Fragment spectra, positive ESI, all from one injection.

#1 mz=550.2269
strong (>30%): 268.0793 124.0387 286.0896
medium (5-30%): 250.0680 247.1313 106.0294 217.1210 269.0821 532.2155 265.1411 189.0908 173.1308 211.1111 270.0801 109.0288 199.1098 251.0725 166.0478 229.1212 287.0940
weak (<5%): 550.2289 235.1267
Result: Ion C27H36NO11+, likely [M+H]+ of C27H35NO11; structure open. (p = 0.87). RT = 2.7 min.
Fragment ions: 106.0294 C6H4NO+ | 109.0288 C6H5O2+ | 124.0387 C6H6NO2+ | 166.0478 C8H8NO3+ | 173.1308 C13H17+ | 189.0908 C12H13O2+ | 199.1098 C14H15O+ | 211.1111 C15H15O+ | 217.1210 C14H17O2+ | 229.1212 C15H17O2+ | 247.1313 C15H19O3+ | 265.1411 C15H21O4+ | 268.0793 C12H14NO6+ | 270.0801 C8H16NO9+ | 286.0896 C12H16NO7+ | 532.2155 C27H34NO10+ loss of H2O | 550.2289 precursor

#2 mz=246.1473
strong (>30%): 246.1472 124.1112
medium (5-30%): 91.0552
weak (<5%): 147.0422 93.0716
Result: Tentatively 3beta-Benzoyloxytropane, CN1C2CCC1CC(OC(=O)c1ccccc1)C2 (C15H19NO2, [M+H]+). (p = 0.64). RT = 2.8 min.
Ranked candidates for C15H19NO2 [M+H]+: 3beta-Benzoyloxytropane, CN1C2CCC1CC(OC(=O)c1ccccc1)C2: 64% | something else: 36%
Fragment ions: 91.0552 C7H7+ loss of C8H13NO2 | 124.1112 C8H14N+ loss of C7H6O2 | 147.0422 C9H7O2+ loss of C6H13N | 246.1472 precursor

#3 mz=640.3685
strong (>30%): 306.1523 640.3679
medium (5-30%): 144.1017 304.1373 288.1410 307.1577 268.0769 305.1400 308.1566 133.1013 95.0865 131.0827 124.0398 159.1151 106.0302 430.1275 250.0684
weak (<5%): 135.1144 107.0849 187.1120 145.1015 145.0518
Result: Tentative composition C33H54NO11+. (p = 0.55). RT = 3.3 min.
Ranked candidates for C33H53NO11 [M+H]+: CC(O)(CC(=O)OCC1=CC(O)C2(C)CCC(C(C)(C)O)C2CC2OC2(C)C(=O)CC1)CC(=O)OC(CC(=O)[O-])C[N+](C)(C)C (in silico): 17% | something else: 83%
Fragment ions: 107.0849 C8H11+ | 124.0398 C6H6NO2+ | 133.1013 C10H13+ | 144.1017 C7H14NO2+ | 145.1015 C11H13+ | 159.1151 C12H15+ | 187.1120 C13H15O+ | 250.0684 C12H12NO5+ | 288.1410 C13H22NO6+ | 304.1373 C13H22NO7+ | 306.1523 C13H24NO7+ | 640.3679 precursor

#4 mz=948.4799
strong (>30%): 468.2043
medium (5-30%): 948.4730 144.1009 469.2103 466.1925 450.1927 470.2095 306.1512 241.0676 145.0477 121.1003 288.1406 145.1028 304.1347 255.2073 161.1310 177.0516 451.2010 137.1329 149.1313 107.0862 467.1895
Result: Small ions: 137.1329 C10H17+, 121.1003 C9H13+, 107.0862 C8H11+. No formula scored well. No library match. RT = 3.4 min

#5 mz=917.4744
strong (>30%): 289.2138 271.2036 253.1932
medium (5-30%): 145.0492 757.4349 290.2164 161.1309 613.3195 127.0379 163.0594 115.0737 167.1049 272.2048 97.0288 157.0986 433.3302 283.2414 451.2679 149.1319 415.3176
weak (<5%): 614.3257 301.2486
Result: Tentative composition C45H73O19+. (p = 0.80). RT = 3.2 min.
Ranked candidates for C45H72O19 [M+H]+: CC(CCC1(O)OC2CC3C4CC=C5CC(OC6OC(C)C(OC7OC(CO)C(O)C(O)C7O)C(O)C6O)CCC5(C)C4CC(=O)C3(C)C2C1C)COC1OC(CO)C(O)C(O)C1O: 23% | something else: 77%
Fragment ions: 97.0288 C5H5O2+ | 115.0737 C6H11O2+ | 127.0379 C6H7O3+ | 145.0492 C6H9O4+ | 149.1319 C11H17+ | 161.1309 C12H17+ | 163.0594 C6H11O5+ | 167.1049 C10H15O2+ | 253.1932 C19H25+ | 271.2036 C19H27O+ | 283.2414 C21H31+ | 289.2138 C19H29O2+ | 415.3176 C27H43O3+ | 433.3302 C27H45O4+ | 451.2679 C25H39O7+ | 613.3195 C31H49O12+ | 757.4349 C39H65O14+ loss of C6H8O5

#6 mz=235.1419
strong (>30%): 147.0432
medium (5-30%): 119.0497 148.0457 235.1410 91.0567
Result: Tentatively Coumaroyl putrescin, NCCCCNC(=O)C=Cc1ccc(O)cc1 (C13H18N2O2, [M+H]+). (p = 0.58). RT = 0.9 min.
Ranked candidates for C13H18N2O2 [M+H]+: Coumaroyl putrescin, NCCCCNC(=O)C=Cc1ccc(O)cc1: 58% | something else: 42%
Fragment ions: 119.0497 C8H7O+ loss of C5H12N2O | 147.0432 C9H7O2+ loss of C4H12N2 | 235.1410 precursor

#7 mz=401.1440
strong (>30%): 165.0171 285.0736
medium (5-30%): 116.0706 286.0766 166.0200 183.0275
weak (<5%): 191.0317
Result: Ion C21H22NO7+, likely [M+H]+ of C21H21NO7; structure open. The selected precursor is its M+1 isotope peak. (p = 0.74). RT = 3.3 min

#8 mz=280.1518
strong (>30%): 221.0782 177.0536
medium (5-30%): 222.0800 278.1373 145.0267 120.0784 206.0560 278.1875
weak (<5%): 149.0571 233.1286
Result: [M]+ of C15H22NO4, probably Feruloylcholine, COc1cc(C=CC(=O)OCC[N+](C)(C)C)ccc1O. Likely class: Cinnamic acids and derivatives. (p = 0.75). RT = 2.2 min.
Ranked candidates for C15H22NO4 [M]+: Feruloylcholine, COc1cc(C=CC(=O)OCC[N+](C)(C)C)ccc1O: 75% | COc1ccc(C=CC(=O)OCC[N+](C)(C)C)cc1O: 5% | something else: 20%
Fragment ions: 145.0267 C9H5O2+ loss of C6H17NO2 | 177.0536 C10H9O3+ feruloyl acylium | 221.0782 C12H13O4+ loss of C3H9N

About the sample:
Organism: Capsicum annuum
Instrument: maXis
Run details: method: maXis QTOF, C18, positive mode; material: fruit
Title: 3D Nightshade MaXis
